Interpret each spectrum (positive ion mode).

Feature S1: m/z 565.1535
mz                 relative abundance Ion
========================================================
177.0555           172                C10H9O3+
207.0660           67                 C11H11O4+
271.0605           73                 C15H11O5+
283.0608           503                C16H11O5+
284.0652           136
295.0553           57
309.0774           128                C18H13O5+
313.0696           999                C17H13O6+
314.0750           230
323.0897           94                 C19H15O5+
337.0730           296                C12H17O11+
338.0709           84
361.0711           50
367.0827           80
379.0847           168                C14H19O12+ (C12H10O2 lost)
397.0899           240                C21H17O8+ (C5H12O6 lost)
398.0981           45
415.1025           208                C21H19O9+ (C5H10O5 lost)
416.1156           74
433.1113           981                C21H21O10+ (C5H8O4 lost)
434.1131           161
565.1533           819                precursor
-> [M+H]+ of C26H28O14; a weak lead is O=c1cc(-c2ccc(O)cc2)oc2c(C3OC(CO)C(O)C(O)C3OC3OC(CO)C(O)C3O)c(O)cc(O)c12 or something close to it. Class: Flavonoids. Elutes at 2.1 min.
Possible structures for C26H28O14 [M+H]+ (probability): 0.10 Isovitexin 2''-O-arabinoside, O=c1cc(-c2ccc(O)cc2)oc2cc(O)c(C3OC(CO)C(O)C(O)C3OC3OCC(O)C(O)C3O)c(O)c12 | 0.06 O=c1cc(-c2ccc(O)cc2)oc2c(C3OC(CO)C(O)C(O)C3OC3OCC(O)C(O)C3O)c(O)cc(O)c12 | 0.04 O=c1cc(-c2ccc(O)cc2)oc2c(C3OC(CO)C(O)C(O)C3OC3OC(CO)C(O)C3O)c(O)cc(O)c12 | 0.80 something else

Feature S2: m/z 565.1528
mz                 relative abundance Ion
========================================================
177.0534           145                C10H9O3+
207.0663           136                C11H11O4+
283.0591           350                C16H11O5+
284.0651           184
291.0405           49
295.0568           91                 C17H11O5+
309.0774           73                 C18H13O5+
313.0710           605                C17H13O6+
314.0706           152
323.0927           168                C19H15O5+
337.0677           214                C19H13O6+
343.0838           85                 C11H19O12+
361.0663           107
367.0762           82
379.0807           106
397.0886           261                C21H17O8+ (C5H12O6 lost)
415.1046           363
416.1093           60
433.1130           999                C21H21O10+ (C5H8O4 lost)
434.1162           227
435.1255           50                 C21H23O10+ (C5H6O4 lost)
565.1564           704                precursor
-> [M+H]+ of C26H28O14; a weak lead is O=c1cc(-c2ccc(O)cc2)oc2c(C3OC(CO)C(O)C(O)C3OC3OC(CO)C(O)C3O)c(O)cc(O)c12 or something close to it. Class: Flavonoids. Elutes at 2.1 min.
Possible structures for C26H28O14 [M+H]+ (probability): 0.10 Isovitexin 2''-O-arabinoside, O=c1cc(-c2ccc(O)cc2)oc2cc(O)c(C3OC(CO)C(O)C(O)C3OC3OCC(O)C(O)C3O)c(O)c12 | 0.06 O=c1cc(-c2ccc(O)cc2)oc2c(C3OC(CO)C(O)C(O)C3OC3OCC(O)C(O)C3O)c(O)cc(O)c12 | 0.04 O=c1cc(-c2ccc(O)cc2)oc2c(C3OC(CO)C(O)C(O)C3OC3OC(CO)C(O)C3O)c(O)cc(O)c12 | 0.80 something else

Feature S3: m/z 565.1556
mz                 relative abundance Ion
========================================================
177.0563           78
207.0658           204                C11H11O4+
283.0595           268                C16H11O5+
284.0663           142
291.0313           150                C10H11O10+
297.0669           66
297.0849           70
313.0702           868                C17H13O6+
314.0754           107
323.0912           73                 C19H15O5+
337.0711           215                C19H13O6+
349.0704           63
353.1056           69                 C13H21O11+
361.0637           64
367.0870           67                 C13H19O12+ (C13H10O2 lost)
379.0759           137
397.0905           201                C21H17O8+ (C5H12O6 lost)
415.1015           250                C21H19O9+ (C5H10O5 lost)
433.1133           999                C21H21O10+ (C5H8O4 lost)
434.1151           130
435.1210           57
565.1556           439                precursor
-> [M+H]+ of C26H28O14; a weak lead is O=c1cc(-c2ccc(O)cc2)oc2c(C3OC(CO)C(O)C(O)C3OC3OC(CO)C(O)C3O)c(O)cc(O)c12 or something close to it. Class: Flavonoids. Elutes at 2.1 min.
Possible structures for C26H28O14 [M+H]+ (probability): 0.10 Isovitexin 2''-O-arabinoside, O=c1cc(-c2ccc(O)cc2)oc2cc(O)c(C3OC(CO)C(O)C(O)C3OC3OCC(O)C(O)C3O)c(O)c12 | 0.06 O=c1cc(-c2ccc(O)cc2)oc2c(C3OC(CO)C(O)C(O)C3OC3OCC(O)C(O)C3O)c(O)cc(O)c12 | 0.04 O=c1cc(-c2ccc(O)cc2)oc2c(C3OC(CO)C(O)C(O)C3OC3OC(CO)C(O)C3O)c(O)cc(O)c12 | 0.80 something else

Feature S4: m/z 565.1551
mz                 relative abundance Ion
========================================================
177.0542           173                C10H9O3+
207.0662           122                C11H11O4+
239.0689           55                 C15H11O3+
283.0594           431                C16H11O5+
284.0692           198
291.0394           89
295.0635           91                 C10H15O10+
313.0692           851                C17H13O6+
314.0794           94
323.0954           93                 C12H19O10+
337.0700           322                C19H13O6+
343.0816           74                 C18H15O7+
349.0753           105                C13H17O11+
367.0837           160                C13H19O12+ (C13H10O2 lost)
379.0804           166
397.0927           164
398.0915           74
415.1023           291                C21H19O9+ (C5H10O5 lost)
416.1104           57
433.1138           783                C21H21O10+ (C5H8O4 lost)
434.1188           107
565.1542           999                precursor
-> [M+H]+ of C26H28O14; a weak lead is O=c1cc(-c2ccc(O)cc2)oc2c(C3OC(CO)C(O)C(O)C3OC3OC(CO)C(O)C3O)c(O)cc(O)c12 or something close to it. Class: Flavonoids. Elutes at 2.1 min.
Possible structures for C26H28O14 [M+H]+ (probability): 0.10 Isovitexin 2''-O-arabinoside, O=c1cc(-c2ccc(O)cc2)oc2cc(O)c(C3OC(CO)C(O)C(O)C3OC3OCC(O)C(O)C3O)c(O)c12 | 0.06 O=c1cc(-c2ccc(O)cc2)oc2c(C3OC(CO)C(O)C(O)C3OC3OCC(O)C(O)C3O)c(O)cc(O)c12 | 0.04 O=c1cc(-c2ccc(O)cc2)oc2c(C3OC(CO)C(O)C(O)C3OC3OC(CO)C(O)C3O)c(O)cc(O)c12 | 0.80 something else

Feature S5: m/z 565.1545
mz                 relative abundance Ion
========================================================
177.0544           106                C10H9O3+
207.0671           149
283.0589           598                C16H11O5+
284.0640           210
291.0351           85                 C10H11O10+
299.0575           58                 C9H15O11+
309.0751           139                C18H13O5+
313.0714           985                C17H13O6+
314.0717           85
323.0927           75                 C19H15O5+
337.0698           147                C19H13O6+
351.0818           70                 C20H15O6+
353.1090           59                 C13H21O11+
361.0718           62                 C14H17O11+
367.0713           56
379.0846           200                C14H19O12+ (C12H10O2 lost)
397.0905           308                C21H17O8+ (C5H12O6 lost)
398.0912           62
415.1013           254                C21H19O9+ (C5H10O5 lost)
433.1139           999                C21H21O10+ (C5H8O4 lost)
434.1177           194
565.1542           879                precursor
-> [M+H]+ of C26H28O14; a weak lead is O=c1cc(-c2ccc(O)cc2)oc2c(C3OC(CO)C(O)C(O)C3OC3OC(CO)C(O)C3O)c(O)cc(O)c12 or something close to it. Class: Flavonoids. Elutes at 2.1 min.
Possible structures for C26H28O14 [M+H]+ (probability): 0.10 Isovitexin 2''-O-arabinoside, O=c1cc(-c2ccc(O)cc2)oc2cc(O)c(C3OC(CO)C(O)C(O)C3OC3OCC(O)C(O)C3O)c(O)c12 | 0.06 O=c1cc(-c2ccc(O)cc2)oc2c(C3OC(CO)C(O)C(O)C3OC3OCC(O)C(O)C3O)c(O)cc(O)c12 | 0.04 O=c1cc(-c2ccc(O)cc2)oc2c(C3OC(CO)C(O)C(O)C3OC3OC(CO)C(O)C3O)c(O)cc(O)c12 | 0.80 something else

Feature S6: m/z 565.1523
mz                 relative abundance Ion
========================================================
177.0501           95
207.0647           103                C11H11O4+
271.0595           116                C15H11O5+
283.0579           633                C16H11O5+
284.0635           226
291.0306           99
295.0569           106                C17H11O5+
297.0717           81
309.0769           158                C18H13O5+
313.0693           999                C17H13O6+
314.0696           160
323.0878           143                C19H15O5+
337.0701           299                C19H13O6+
367.0788           86                 C20H15O7+ (C6H14O7 lost)
379.0707           103
397.0894           286                C21H17O8+ (C5H12O6 lost)
398.0762           87
415.1044           315
433.1085           883                C21H21O10+ (C5H8O4 lost)
434.1122           280
435.1211           99
565.1519           918                precursor
-> [M+H]+ of C26H28O14; a weak lead is O=c1cc(-c2ccc(O)cc2)oc2c(C3OC(CO)C(O)C(O)C3OC3OC(CO)C(O)C3O)c(O)cc(O)c12 or something close to it. Class: Flavonoids. Elutes at 2.1 min.
Possible structures for C26H28O14 [M+H]+ (probability): 0.10 Isovitexin 2''-O-arabinoside, O=c1cc(-c2ccc(O)cc2)oc2cc(O)c(C3OC(CO)C(O)C(O)C3OC3OCC(O)C(O)C3O)c(O)c12 | 0.06 O=c1cc(-c2ccc(O)cc2)oc2c(C3OC(CO)C(O)C(O)C3OC3OCC(O)C(O)C3O)c(O)cc(O)c12 | 0.04 O=c1cc(-c2ccc(O)cc2)oc2c(C3OC(CO)C(O)C(O)C3OC3OC(CO)C(O)C3O)c(O)cc(O)c12 | 0.80 something else

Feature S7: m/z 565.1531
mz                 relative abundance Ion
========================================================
177.0534           213                C10H9O3+
267.0679           65                 C9H15O9+
283.0587           326                C16H11O5+
284.0609           71
295.0595           109                C17H11O5+
309.0680           62
313.0706           986                C17H13O6+
314.0758           217
323.0901           116                C19H15O5+
337.0686           373                C19H13O6+
349.0680           68
351.0779           66                 C9H19O14+
361.0657           87
367.0757           110
379.0773           197
380.0809           76
397.0932           303
398.0917           113
415.1024           351                C21H19O9+ (C5H10O5 lost)
433.1075           999                C21H21O10+ (C5H8O4 lost)
434.1192           200
565.1534           625                precursor
-> [M+H]+ of C26H28O14; a weak lead is O=c1cc(-c2ccc(O)cc2)oc2c(C3OC(CO)C(O)C(O)C3OC3OC(CO)C(O)C3O)c(O)cc(O)c12 or something close to it. Class: Flavonoids. Elutes at 2.1 min.
Possible structures for C26H28O14 [M+H]+ (probability): 0.10 Isovitexin 2''-O-arabinoside, O=c1cc(-c2ccc(O)cc2)oc2cc(O)c(C3OC(CO)C(O)C(O)C3OC3OCC(O)C(O)C3O)c(O)c12 | 0.06 O=c1cc(-c2ccc(O)cc2)oc2c(C3OC(CO)C(O)C(O)C3OC3OCC(O)C(O)C3O)c(O)cc(O)c12 | 0.04 O=c1cc(-c2ccc(O)cc2)oc2c(C3OC(CO)C(O)C(O)C3OC3OC(CO)C(O)C3O)c(O)cc(O)c12 | 0.80 something else

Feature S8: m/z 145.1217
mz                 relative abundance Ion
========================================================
109.1004           999                C8H13+ (2 H2O lost)
110.1194           38
119.0489           42
127.1113           469                C8H15O+ (H2O lost)
145.1236           109
-> C8H17O2+; most likely C8H16O2 as [M+H]+. No structure assigned. Elutes at 2.2 min.

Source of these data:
Source: Citrus sinensis
MS platform: maXis 4G
Study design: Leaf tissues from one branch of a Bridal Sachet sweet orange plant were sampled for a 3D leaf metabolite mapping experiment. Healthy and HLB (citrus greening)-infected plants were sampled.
Extract: ethanol (100%)
Material: leaf
Data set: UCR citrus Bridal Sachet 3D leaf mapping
Keywords: citrus, orange, HLB, greening, leaf
Accession: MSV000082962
